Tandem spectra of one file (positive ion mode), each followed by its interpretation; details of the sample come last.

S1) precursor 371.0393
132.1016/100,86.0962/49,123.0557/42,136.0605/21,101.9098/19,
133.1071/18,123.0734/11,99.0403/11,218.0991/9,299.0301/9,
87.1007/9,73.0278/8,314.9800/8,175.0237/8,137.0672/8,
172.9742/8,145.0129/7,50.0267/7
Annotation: Low-mass fragments fit 86.0962 C5H12N+, 73.0278 C3H5O2+. Possible markers: 86.0962 (leucine or isoleucine immonium). Formula: undetermined. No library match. Observed at 2.3 min.

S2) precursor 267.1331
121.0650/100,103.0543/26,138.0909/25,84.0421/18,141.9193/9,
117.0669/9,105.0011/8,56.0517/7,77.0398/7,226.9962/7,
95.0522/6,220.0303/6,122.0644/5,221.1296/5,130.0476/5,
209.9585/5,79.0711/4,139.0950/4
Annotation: Neutral losses: C5H7NO3 to 138.0909. Tentatively gamma-glutamyltyramine, NC(CCC(=O)NCCc1ccc(O)cc1)C(=O)O (C13H18N2O4, [M+H]+). Class: Carboxylic acids and derivatives. This scan alone may not settle the call. Observed at 3.4 min.
Candidates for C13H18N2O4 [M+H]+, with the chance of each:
  gamma-glutamyltyramine, NC(CCC(=O)NCCc1ccc(O)cc1)C(=O)O: 63%
  NC(=O)CCC(NCCc1ccc(O)cc1)C(=O)O: 4%
  not listed: 33%

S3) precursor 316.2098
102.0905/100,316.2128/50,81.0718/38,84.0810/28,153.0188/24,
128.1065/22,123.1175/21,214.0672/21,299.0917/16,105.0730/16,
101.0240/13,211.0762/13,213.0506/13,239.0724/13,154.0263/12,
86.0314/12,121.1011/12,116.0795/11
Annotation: Ion C16H30NO5+, likely [M+H]+ of C16H29NO5; structure open. This scan alone may not settle the call. Observed at 4.4 min.
Candidates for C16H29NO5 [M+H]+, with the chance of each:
  COC(=O)CCC(=O)OCCN1C(C)(C)CC(O)CC1(C)C: 24%
  not listed: 76%

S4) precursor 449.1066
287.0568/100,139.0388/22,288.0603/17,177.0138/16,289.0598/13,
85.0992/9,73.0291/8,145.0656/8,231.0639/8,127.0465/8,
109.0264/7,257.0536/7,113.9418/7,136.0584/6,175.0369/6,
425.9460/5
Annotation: The ion is C21H21O11+. This scan alone may not settle the call. Observed at 5.5 min.

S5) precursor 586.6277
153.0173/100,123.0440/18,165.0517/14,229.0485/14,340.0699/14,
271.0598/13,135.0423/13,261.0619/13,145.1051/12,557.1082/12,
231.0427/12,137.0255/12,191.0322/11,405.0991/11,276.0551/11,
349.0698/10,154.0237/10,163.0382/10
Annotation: Low-mass fragments fit 123.0440 C7H7O2+. Formula: undetermined. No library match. Observed at 7.7 min.

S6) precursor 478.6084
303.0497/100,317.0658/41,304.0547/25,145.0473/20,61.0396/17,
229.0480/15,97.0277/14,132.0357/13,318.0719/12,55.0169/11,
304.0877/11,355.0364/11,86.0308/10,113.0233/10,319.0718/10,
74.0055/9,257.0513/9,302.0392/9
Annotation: Low-mass fragments fit 113.0233 C5H5O3+, 55.0169 C3H3O+. Formula: undetermined. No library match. Observed at 8.0 min.

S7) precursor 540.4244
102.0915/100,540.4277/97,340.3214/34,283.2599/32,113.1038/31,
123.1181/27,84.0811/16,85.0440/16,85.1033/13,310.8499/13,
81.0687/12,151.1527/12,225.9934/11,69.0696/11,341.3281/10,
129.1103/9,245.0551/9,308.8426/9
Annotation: Main product ions: 340.3214 C21H42NO2+, 102.0915 C5H12NO+. Ion formula probably C31H58NO6+. Observed at 18.7 min.
Candidates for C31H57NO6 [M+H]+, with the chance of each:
  CC12CCC3C(CCC4CC(OCOCC(N)CCCOCO)CCC43C)C1CCC2CCCCOCO: 16%
  not listed: 84%

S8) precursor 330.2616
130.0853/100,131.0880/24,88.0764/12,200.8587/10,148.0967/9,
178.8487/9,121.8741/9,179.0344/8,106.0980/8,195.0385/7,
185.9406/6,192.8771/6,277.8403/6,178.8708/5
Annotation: Peaks explained: 130.0853 C6H12NO2+, 88.0764 C4H10NO+. Ion formula probably C18H36NO4+. Observed at 19.2 min.

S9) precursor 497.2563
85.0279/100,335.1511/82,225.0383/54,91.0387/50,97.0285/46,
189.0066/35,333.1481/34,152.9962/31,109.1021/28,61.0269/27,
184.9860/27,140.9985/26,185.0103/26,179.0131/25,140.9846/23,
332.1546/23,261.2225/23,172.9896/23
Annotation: Low-mass fragments fit 97.0285 C5H5O2+, 91.0387 C3H7O3+, 85.0279 C4H5O2+. Formula: undetermined. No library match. Observed at 23.3 min.

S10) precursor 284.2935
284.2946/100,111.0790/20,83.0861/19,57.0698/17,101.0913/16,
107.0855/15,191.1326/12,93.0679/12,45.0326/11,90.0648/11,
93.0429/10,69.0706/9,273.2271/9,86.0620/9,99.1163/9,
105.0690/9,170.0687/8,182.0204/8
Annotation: Main product ions: 107.0855 C8H11+, 83.0861 C6H11+, 57.0698 C4H9+, 45.0326 C2H5O+. Ion C18H38NO+, likely [M+H]+ of C18H37NO; structure open. Observed at 26.3 min.

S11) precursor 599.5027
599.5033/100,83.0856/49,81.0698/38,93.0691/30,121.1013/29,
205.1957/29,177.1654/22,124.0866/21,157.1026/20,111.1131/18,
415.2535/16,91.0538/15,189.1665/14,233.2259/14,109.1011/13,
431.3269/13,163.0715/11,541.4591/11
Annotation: Ion formula probably C39H67O4+. This ion alone may not settle the call. Observed at 26.7 min.

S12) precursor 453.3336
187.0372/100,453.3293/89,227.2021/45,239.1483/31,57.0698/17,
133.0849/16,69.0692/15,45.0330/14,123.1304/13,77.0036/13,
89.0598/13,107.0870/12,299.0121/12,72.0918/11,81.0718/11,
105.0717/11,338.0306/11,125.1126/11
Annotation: Low-mass fragments fit 89.0598 C4H9O2+, 69.0692 C5H9+, 57.0698 C4H9+, 45.0330 C2H5O+. Formula: undetermined. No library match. Observed at 27.0 min.

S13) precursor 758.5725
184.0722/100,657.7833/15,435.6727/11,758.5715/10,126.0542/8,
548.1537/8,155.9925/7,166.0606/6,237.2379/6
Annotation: Probably PC 34:2, C42H80NO8P, as [M+H]+. This scan alone may not settle the call. Observed at 27.5 min.

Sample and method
Organism or sample type: Nepenthes x ventrata
Mass spectrometer: Bruker Daltonics maXis series
Preparation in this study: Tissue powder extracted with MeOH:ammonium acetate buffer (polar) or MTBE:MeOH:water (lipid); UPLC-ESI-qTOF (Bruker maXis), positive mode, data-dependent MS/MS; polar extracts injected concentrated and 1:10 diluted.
This injection: material: pitcher tissue; treatment: fed Drosophila melanogaster; extract: polar (methanol buffer); time: 72 h; method: concentrated injection, positive mode
Title: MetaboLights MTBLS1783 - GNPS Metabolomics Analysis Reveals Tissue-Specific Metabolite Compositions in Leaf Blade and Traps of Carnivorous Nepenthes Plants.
Keywords: GNPS Metabolomics MetaboLights
